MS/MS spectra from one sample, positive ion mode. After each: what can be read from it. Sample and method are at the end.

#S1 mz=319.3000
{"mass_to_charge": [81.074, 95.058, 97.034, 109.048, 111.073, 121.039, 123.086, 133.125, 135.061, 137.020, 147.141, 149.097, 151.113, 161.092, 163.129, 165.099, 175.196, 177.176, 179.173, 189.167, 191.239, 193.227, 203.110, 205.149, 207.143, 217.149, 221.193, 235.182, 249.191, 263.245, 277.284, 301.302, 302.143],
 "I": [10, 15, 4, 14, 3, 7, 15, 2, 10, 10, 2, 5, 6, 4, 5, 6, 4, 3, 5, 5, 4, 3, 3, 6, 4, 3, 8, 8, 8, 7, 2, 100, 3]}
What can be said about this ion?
Composition C22H39O+; not identified further. A better scan would help confirm this. Much of the strong signal is not assigned to this ion. It comes off at 12.0 min.

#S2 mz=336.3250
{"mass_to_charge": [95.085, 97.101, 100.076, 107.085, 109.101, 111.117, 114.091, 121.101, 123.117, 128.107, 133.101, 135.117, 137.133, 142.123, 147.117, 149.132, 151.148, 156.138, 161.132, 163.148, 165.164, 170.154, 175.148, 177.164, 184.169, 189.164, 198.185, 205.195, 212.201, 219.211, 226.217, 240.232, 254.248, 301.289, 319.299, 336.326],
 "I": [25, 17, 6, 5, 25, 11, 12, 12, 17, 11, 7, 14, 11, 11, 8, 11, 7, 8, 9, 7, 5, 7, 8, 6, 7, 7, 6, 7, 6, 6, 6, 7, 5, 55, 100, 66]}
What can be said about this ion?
Tentatively the lipid FA 22:2 amide (C22H41NO, [M+H]+). (p = 0.74). It comes off at 11.9 min.
Annotated peaks: 95.085 = C7H11+ | 97.101 = C7H13+ | 100.076 = C5H10NO+ | 107.085 = C8H11+ | 109.101 = C8H13+ | 111.117 = C8H15+ | 114.091 = C6H12NO+ | 121.101 = C9H13+ | 123.117 = C9H15+ | 128.107 = C7H14NO+ | 133.101 = C10H13+ | 135.117 = C10H15+ | 137.133 = C10H17+ (loss of C12H25NO) | 142.123 = C8H16NO+ (loss of C14H26) | 147.117 = C11H15+ (loss of C11H27NO) | 149.132 = C11H17+ (loss of C11H25NO) | 151.148 = C11H19+ (loss of C11H23NO) | 156.138 = C9H18NO+ (loss of C13H24) | 161.132 = C12H17+ (loss of C10H25NO) | 163.148 = C12H19+ (loss of C10H23NO) | 165.164 = C12H21+ (loss of C10H21NO) | 170.154 = C10H20NO+ (loss of C12H22) | 175.148 = C13H19+ (loss of C9H23NO) | 177.164 = C13H21+ (loss of C9H21NO) | 184.169 = C11H22NO+ (loss of C11H20) | 198.185 = C12H24NO+ (loss of C10H18) | 205.195 = C15H25+ (loss of C7H17NO) | 212.201 = C13H26NO+ (loss of C9H16) | 219.211 = C16H27+ (loss of C6H15NO) | 226.217 = C14H28NO+ (loss of C8H14) | 240.232 = C15H30NO+ (loss of C7H12) | 254.248 = C16H32NO+ (loss of C6H10) | 301.289 = C22H37+ (loss of H2O + NH3) | 319.299 = C22H39O+ (loss of NH3) | 336.326 = C22H42NO+ precursor

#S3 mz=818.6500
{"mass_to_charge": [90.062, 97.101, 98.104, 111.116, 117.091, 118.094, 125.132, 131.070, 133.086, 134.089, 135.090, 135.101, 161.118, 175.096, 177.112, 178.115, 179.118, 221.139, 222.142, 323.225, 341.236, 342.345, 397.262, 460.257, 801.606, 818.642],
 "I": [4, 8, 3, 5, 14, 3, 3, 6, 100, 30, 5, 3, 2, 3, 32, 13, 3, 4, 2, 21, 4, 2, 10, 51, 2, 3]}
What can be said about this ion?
Small ions: 133.086 C6H13O3+, 131.070 C6H11O3+, 117.091 C6H13O2+, 111.116 C8H15+, 97.101 C7H13+. Commonly read as 133.086 (polyethylene glycol unit), though other structures fit. It comes off at 11.7 min.

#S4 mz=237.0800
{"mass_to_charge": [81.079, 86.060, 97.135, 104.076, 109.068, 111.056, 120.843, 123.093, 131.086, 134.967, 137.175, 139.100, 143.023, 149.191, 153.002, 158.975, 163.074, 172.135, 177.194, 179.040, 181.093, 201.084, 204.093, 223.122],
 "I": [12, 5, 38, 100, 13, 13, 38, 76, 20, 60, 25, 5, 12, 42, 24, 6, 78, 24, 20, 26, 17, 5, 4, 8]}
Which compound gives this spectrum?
Small ions: 131.086 C10H11+, 111.056 C5H7N2O+. It comes off at 8.3 min.

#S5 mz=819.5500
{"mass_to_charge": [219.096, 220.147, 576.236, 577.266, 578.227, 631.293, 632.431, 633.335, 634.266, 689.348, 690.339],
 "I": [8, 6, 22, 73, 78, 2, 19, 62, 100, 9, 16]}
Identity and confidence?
Tentative composition C48H73N4O7+. The selected precursor is its M+2 isotope peak. It comes off at 11.9 min.

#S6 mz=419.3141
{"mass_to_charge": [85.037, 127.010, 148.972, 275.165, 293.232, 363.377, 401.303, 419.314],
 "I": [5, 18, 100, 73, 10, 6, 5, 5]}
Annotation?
Tentative composition C26H43O4+. Much of the strong signal is not assigned to this ion. It comes off at 15.0 min.

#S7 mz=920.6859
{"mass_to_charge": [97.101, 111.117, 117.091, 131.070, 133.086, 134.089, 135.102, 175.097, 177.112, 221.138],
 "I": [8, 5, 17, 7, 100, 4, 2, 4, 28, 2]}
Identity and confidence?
Likely formula C46H94O16 ([M+NH4]+, ion C46H98NO16+). (p = 0.81). It comes off at 9.3 min.
Possible structures for C46H94O16 [M+NH4]+ (probability): CCCCCCCCCCCCCCCCOCCOCCOCCOCCOCCOCCOCCOCCOCCOCCOCCOCCOCCOCCOCCO 0.45 | not listed 0.55
Annotated peaks: 97.101 = C7H13+ | 111.117 = C8H15+ | 117.091 = C6H13O2+ | 131.070 = C6H11O3+ | 133.086 = C6H13O3+ | 175.097 = C8H15O4+ | 177.112 = C8H17O4+

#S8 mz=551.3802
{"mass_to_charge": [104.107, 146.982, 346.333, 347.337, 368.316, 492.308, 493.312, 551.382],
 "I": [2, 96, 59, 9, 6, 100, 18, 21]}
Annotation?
Tentative composition C32H52N2NaO4+. This ion alone may not settle the call. (p = 0.63). It comes off at 7.4 min.
Annotated peaks: 346.333 = C23H42N2+• | 368.316 = C22H42NO3+ (loss of C10H10NNaO) | 492.308 = C29H43NNaO4+ (loss of C3H9N) | 551.382 = C32H52N2NaO4+ precursor

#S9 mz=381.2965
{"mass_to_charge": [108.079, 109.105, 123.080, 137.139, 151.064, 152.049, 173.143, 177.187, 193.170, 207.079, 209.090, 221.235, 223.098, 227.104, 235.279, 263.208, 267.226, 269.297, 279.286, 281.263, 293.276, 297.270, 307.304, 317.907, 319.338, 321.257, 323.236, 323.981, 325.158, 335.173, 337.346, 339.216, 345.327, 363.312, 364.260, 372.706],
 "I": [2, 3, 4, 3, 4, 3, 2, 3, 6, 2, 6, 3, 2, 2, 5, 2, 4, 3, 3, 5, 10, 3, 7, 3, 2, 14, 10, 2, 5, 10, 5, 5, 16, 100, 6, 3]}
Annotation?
Tentative composition C21H42NaO4+. This ion alone may not settle the call. Much of the strong signal is not assigned to this ion. It comes off at 11.9 min.

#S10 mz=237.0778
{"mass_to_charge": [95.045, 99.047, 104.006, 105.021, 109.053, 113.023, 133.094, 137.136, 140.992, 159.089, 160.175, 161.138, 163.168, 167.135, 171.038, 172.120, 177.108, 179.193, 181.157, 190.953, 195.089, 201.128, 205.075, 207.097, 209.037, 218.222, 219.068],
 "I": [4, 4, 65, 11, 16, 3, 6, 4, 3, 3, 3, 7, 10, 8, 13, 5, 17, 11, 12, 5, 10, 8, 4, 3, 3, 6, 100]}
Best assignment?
Tentative composition C12H14ClN2O+. It comes off at 14.4 min.

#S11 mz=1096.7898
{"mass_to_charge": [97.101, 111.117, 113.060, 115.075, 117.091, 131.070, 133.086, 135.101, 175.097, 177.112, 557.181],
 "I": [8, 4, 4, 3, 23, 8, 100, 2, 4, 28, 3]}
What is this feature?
Likely formula C54H110O20 ([M+NH4]+, ion C54H114NO20+). (p = 0.78). It comes off at 9.0 min.
Possible structures for C54H110O20 [M+NH4]+ (probability): CCCCCCCCCCCCCCCCOCCOCCOCCOCCOCCOCCOCCOCCOCCOCCOCCOCCOCCOCCOCCOCCOCCOCCOCCO 0.45 | not listed 0.55
Annotated peaks: 97.101 = C7H13+ | 113.060 = C6H9O2+ | 117.091 = C6H13O2+ | 131.070 = C6H11O3+ | 133.086 = C6H13O3+ | 175.097 = C8H15O4+ | 177.112 = C8H17O4+

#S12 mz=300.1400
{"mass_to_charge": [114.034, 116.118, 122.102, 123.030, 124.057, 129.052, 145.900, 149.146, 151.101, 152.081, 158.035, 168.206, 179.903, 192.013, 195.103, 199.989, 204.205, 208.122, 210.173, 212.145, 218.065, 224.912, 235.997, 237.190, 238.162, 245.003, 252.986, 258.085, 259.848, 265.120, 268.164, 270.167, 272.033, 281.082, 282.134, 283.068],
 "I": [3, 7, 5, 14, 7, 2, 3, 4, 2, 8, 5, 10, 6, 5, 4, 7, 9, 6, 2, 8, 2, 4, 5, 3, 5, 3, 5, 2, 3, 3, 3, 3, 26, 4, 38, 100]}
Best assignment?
Not annotated. It comes off at 13.4 min.

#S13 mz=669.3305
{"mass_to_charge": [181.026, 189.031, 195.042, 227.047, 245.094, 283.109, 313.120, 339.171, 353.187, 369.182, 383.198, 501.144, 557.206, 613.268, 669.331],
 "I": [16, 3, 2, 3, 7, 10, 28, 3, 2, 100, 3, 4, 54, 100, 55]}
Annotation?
Mass differences fit C4H8 to 613.268. Candidate ion formulas, none certain: C34H55O9P2+ 0.08. It comes off at 10.0 min.

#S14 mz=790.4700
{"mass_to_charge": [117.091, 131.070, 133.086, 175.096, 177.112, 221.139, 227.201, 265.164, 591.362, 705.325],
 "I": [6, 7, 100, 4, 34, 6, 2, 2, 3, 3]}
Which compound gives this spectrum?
Small ions: 133.086 C6H13O3+, 131.070 C6H11O3+, 117.091 C6H13O2+. Commonly read as 133.086 (polyethylene glycol unit), though other structures fit. It comes off at 7.1 min.

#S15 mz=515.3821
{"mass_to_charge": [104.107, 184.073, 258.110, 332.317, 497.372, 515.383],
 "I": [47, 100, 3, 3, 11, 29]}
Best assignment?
Mass differences fit H2O to 497.372. Candidate ion formulas, none certain: C31H51N2O4+ 0.79. The first would be C31H50N2O4 as [M+H]+. If C31H51N2O4+: assigned ions: 497.372 C31H49N2O3+, 104.107 C5H14NO+. It comes off at 7.2 min.

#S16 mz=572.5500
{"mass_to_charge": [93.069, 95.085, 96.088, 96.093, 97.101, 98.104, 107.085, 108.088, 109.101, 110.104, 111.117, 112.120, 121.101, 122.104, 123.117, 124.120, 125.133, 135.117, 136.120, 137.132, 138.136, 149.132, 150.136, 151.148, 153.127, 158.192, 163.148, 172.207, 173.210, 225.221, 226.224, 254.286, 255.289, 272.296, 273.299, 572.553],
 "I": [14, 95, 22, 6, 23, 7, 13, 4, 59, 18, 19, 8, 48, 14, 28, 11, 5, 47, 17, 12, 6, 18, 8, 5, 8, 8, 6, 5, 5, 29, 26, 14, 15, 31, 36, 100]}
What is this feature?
Small ions: 163.148 C12H19+, 153.127 C10H17O+, 151.148 C11H19+, 149.132 C11H17+, 137.132 C10H17+, 135.117 C10H15+, 125.133 C9H17+, 123.117 C9H15+, 121.101 C9H13+, 111.117 C8H15+, 109.101 C8H13+, 107.085 C8H11+, 97.101 C7H13+, 95.085 C7H11+, 93.069 C7H9+. It comes off at 15.5 min.

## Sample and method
Organism: Homo sapiens
Mass spectrometer: LTQ Velos ETD
Study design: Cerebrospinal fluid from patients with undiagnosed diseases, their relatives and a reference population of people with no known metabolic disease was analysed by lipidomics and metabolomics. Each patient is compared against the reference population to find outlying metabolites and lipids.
Material: cerebrospinal fluid
Method: LC-MS/MS lipidomics, positive mode
Clinical group: undiagnosed disease patient or relative
Project: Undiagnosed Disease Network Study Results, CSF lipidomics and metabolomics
